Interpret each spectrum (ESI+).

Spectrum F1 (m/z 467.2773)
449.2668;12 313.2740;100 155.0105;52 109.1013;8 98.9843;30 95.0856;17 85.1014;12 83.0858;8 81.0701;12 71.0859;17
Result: Ion formula probably C22H44O8P+. Likely class: Glycerophospholipids. (p = 0.68). RT = 5.3 min.
Peak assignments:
- 71.0859 C5H11+
- 81.0701 C6H9+
- 83.0858 C6H11+
- 85.1014 C6H13+
- 95.0856 C7H11+
- 98.9843 H4O4P+
- 109.1013 C8H13+
- 155.0105 C3H8O5P+
- 313.2740 C19H37O3+ loss of C3H7O5P
- 449.2668 C22H42O7P+ loss of H2O

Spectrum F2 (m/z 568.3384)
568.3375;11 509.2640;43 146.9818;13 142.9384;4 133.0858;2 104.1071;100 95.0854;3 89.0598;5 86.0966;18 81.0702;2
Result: C28H52NNaO7P+; most likely C28H52NO7P as [M+Na]+. No structure assigned. Likely class: Glycerophospholipids. (p = 0.92). RT = 5.4 min.
Peak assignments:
- 86.0966 C5H12N+
- 104.1071 C5H14NO+
- 146.9818 C2H5NaO4P+
- 509.2640 C25H43NaO7P+ loss of C3H9N
- 568.3375 C28H52NNaO7P+ (precursor)

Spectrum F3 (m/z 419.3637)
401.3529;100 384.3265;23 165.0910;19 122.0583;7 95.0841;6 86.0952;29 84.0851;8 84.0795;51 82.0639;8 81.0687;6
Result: Ion formula probably C26H47N2O2+. This ion alone may not settle the call. (p = 0.66). RT = 5.4 min.
Peak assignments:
- 165.0910 C10H13O2+
- 384.3265 C26H42NO+ loss of H2O + NH3
- 401.3529 C26H45N2O+ loss of H2O

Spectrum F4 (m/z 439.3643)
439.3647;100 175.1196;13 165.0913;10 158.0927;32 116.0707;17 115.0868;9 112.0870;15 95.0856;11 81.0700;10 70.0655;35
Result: Likely the lipid FA 18:1 amide of arginine (C24H46N4O3, [M+H]+). (p = 0.86). RT = 5.4 min.
Peak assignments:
- 70.0655 C4H8N+
- 81.0700 C6H9+
- 95.0856 C7H11+
- 112.0870 C5H10N3+
- 115.0868 C5H11N2O+
- 116.0707 C5H10NO2+
- 158.0927 C6H12N3O2+
- 165.0913 C10H13O2+
- 175.1196 C6H15N4O2+
- 439.3647 C24H47N4O3+ (precursor)

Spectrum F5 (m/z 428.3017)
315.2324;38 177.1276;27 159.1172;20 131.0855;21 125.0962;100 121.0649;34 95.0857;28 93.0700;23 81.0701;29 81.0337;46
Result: C23H42NO6+; most likely C23H38O6 as [M+NH4]+. No structure assigned. (p = 0.73). RT = 5.5 min.
Peak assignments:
- 81.0337 C5H5O+
- 81.0701 C6H9+
- 93.0700 C7H9+
- 95.0857 C7H11+
- 121.0649 C8H9O+
- 125.0962 C8H13O+
- 131.0855 C10H11+
- 159.1172 C12H15+
- 177.1276 C12H17O+
- 315.2324 C21H31O2+ loss of C2H11NO4

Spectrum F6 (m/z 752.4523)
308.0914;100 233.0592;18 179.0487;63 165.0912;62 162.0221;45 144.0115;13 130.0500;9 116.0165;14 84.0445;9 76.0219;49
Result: C39H66N3O9S+; most likely C39H65N3O9S as [M+H]+. No structure assigned. (p = 0.85). RT = 5.5 min.
Peak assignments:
- 76.0219 C2H6NS+
- 84.0445 C4H6NO+
- 116.0165 C4H6NOS+
- 130.0500 C5H8NO3+
- 144.0115 C5H6NO2S+
- 162.0221 C5H8NO3S+
- 165.0912 C10H13O2+

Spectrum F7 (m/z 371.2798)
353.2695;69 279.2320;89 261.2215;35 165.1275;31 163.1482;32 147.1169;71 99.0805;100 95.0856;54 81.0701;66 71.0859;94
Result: Likely the lipid MG 18:2;O (C21H38O5, [M+H]+). (p = 0.71). RT = 5.5 min.
Peak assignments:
- 71.0859 C5H11+
- 81.0701 C6H9+
- 95.0856 C7H11+
- 99.0805 C6H11O+
- 147.1169 C11H15+
- 163.1482 C12H19+
- 165.1275 C11H17O+
- 261.2215 C18H29O+ loss of C3H10O4
- 279.2320 C18H31O2+ loss of C3H8O3
- 353.2695 C21H37O4+ loss of H2O

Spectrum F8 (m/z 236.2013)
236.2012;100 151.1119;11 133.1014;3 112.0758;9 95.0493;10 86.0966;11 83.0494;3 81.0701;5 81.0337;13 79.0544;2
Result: Likely the lipid FA 10:2 amide of piperidine (C15H25NO, [M+H]+). (p = 0.89). RT = 5.6 min.
Peak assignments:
- 79.0544 C6H7+ loss of C9H19NO
- 81.0337 C5H5O+ loss of C10H21N
- 81.0701 C6H9+ loss of C9H17NO
- 83.0494 C5H7O+ loss of C10H19N
- 86.0966 C5H12N+ loss of C10H14O
- 95.0493 C6H7O+ loss of C9H19N
- 112.0758 C6H10NO+ loss of C9H16
- 151.1119 C10H15O+ loss of C5H11N
- 236.2012 C15H26NO+ (precursor)

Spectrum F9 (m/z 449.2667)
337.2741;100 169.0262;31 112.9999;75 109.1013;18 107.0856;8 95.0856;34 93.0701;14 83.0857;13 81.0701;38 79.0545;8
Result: Tentatively CCCCCC=CCC=CCCCCCCCC(=O)OCC(O)COP(=O)(O)OC or a related isomer (C22H41O7P, [M+H]+). (p = 0.52). RT = 5.6 min.
Structure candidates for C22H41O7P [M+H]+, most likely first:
- CCCCCC=CCC=CCCCCCCCC(=O)OCC(O)COP(=O)(O)OC: 26%
- CCCCCC=CCC=CCCCCCCCC(=O)OC(CO)COP(=O)(O)OC (in silico): 5%
- not listed: 69%
Peak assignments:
- 79.0545 C6H7+
- 81.0701 C6H9+
- 83.0857 C6H11+
- 93.0701 C7H9+
- 95.0856 C7H11+
- 107.0856 C8H11+
- 109.1013 C8H13+
- 112.9999 CH6O4P+
- 169.0262 C4H10O5P+
- 337.2741 C21H37O3+ loss of CH5O4P

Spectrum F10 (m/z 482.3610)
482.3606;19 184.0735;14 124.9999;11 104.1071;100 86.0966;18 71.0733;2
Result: Likely the lipid LPC O-16:0 (C24H52NO6P, [M+H]+). (p = 0.84). RT = 5.6 min.
Peak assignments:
- 86.0966 C5H12N+
- 104.1071 C5H14NO+
- 124.9999 C2H6O4P+
- 184.0735 C5H15NO4P+
- 482.3606 C24H53NO6P+ (precursor)

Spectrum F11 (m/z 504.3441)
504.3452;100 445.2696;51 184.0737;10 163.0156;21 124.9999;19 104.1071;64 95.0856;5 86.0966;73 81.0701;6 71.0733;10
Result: Likely the lipid LPC O-16:0 (C24H52NO6P, [M+Na]+). This ion alone may not settle the call. (p = 0.77). RT = 5.6 min.
Peak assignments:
- 81.0701 C6H9+
- 86.0966 C5H12N+
- 95.0856 C7H11+
- 104.1071 C5H14NO+
- 445.2696 C21H43NaO6P+ loss of C3H9N
- 504.3452 C24H52NNaO6P+ (precursor)

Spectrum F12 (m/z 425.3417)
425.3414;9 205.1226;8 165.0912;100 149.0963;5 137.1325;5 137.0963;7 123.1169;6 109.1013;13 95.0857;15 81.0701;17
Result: Tentatively alpha-Tocotrienol, CC(C)=CCCC(C)=CCCC(C)=CCCC1(C)CCc2c(C)c(O)c(C)c(C)c2O1 or a related isomer (C29H44O2, [M+H]+). Likely class: Prenol lipids. (p = 0.52). RT = 5.7 min.
Structure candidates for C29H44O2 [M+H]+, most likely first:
- alpha-Tocotrienol, CC(C)=CCCC(C)=CCCC(C)=CCCC1(C)CCc2c(C)c(O)c(C)c(C)c2O1: 39%
- C=CC(=C(C)CCC=C(C)CCCC(C)C)C1(C)CCc2c(C)c(O)c(C)c(C)c2O1: 3%
- not listed: 58%
Peak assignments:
- 81.0701 C6H9+
- 95.0857 C7H11+
- 109.1013 C8H13+
- 137.0963 C9H13O+
- 137.1325 C10H17+
- 149.0963 C10H13O+
- 165.0912 C10H13O2+
- 205.1226 C13H17O2+
- 425.3414 C29H45O2+ (precursor)

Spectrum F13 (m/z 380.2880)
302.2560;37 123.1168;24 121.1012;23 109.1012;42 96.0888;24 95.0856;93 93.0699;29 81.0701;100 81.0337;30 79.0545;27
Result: Ion formula probably C23H39O4+. The selected precursor is its M+1 isotope peak. (p = 0.83). RT = 5.7 min

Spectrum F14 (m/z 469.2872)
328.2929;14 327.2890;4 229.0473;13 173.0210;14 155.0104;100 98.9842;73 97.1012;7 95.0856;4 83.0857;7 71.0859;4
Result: Low-mass fragments fit 97.1012 C7H13+, 83.0857 C6H11+. Formula: undetermined. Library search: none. RT = 5.7 min

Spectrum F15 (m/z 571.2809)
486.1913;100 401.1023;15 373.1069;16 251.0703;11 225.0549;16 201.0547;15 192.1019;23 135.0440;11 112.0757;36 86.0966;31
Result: Tentatively O=C(C=CC1C(C(=O)N2CCCCC2)C(C=Cc2ccc3c(c2)OCO3)C1c1ccc2c(c1)OCO2)N1CCCCC1 or a related isomer (C34H38N2O6, [M+H]+). Likely class: Benzodioxoles. (p = 0.52). RT = 5.7 min.
Structure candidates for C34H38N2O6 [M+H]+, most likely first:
- O=C(C1C=CC(c2ccc3c(c2)OCO3)C(C=Cc2ccc3c(c2)OCO3)C1C(=O)N1CCCCC1)N1CCCCC1: 14%
- O=C(C1C=CC(c2ccc3c(c2)OCO3)C(C(=O)N2CCCCC2)C1C=Cc1ccc2c(c1)OCO2)N1CCCCC1: 5%
- O=C(C=CC1C(C(=O)N2CCCCC2)C(C=Cc2ccc3c(c2)OCO3)C1c1ccc2c(c1)OCO2)N1CCCCC1: 3%
- O=C(C=CC1C(C(=O)N2CCCCC2)C=CC(c2ccc3c(c2)OCO3)C1c1ccc2c(c1)OCO2)N1CCCCC1: 3%
- not listed: 75%
Peak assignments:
- 86.0966 C5H12N+
- 112.0757 C6H10NO+
- 135.0440 C8H7O2+
- 192.1019 C11H14NO2+
- 201.0547 C12H9O3+
- 225.0549 C14H9O3+
- 251.0703 C16H11O3+
- 373.1069 C23H17O5+ loss of C11H22N2O
- 401.1023 C24H17O6+ loss of C10H22N2
- 486.1913 C29H28NO6+ loss of C5H11N

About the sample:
Listed for the study as a whole: Homo sapiens, Solanum lycopersicum
MS platform: Q Exactive
Method: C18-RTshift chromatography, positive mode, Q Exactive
Material: mixture of extracts
Group: mixture percent fecal 1_fecal 2_tomato_serum: 40_20_20_20
Extract: 70/30 methanol/water, SPE
Data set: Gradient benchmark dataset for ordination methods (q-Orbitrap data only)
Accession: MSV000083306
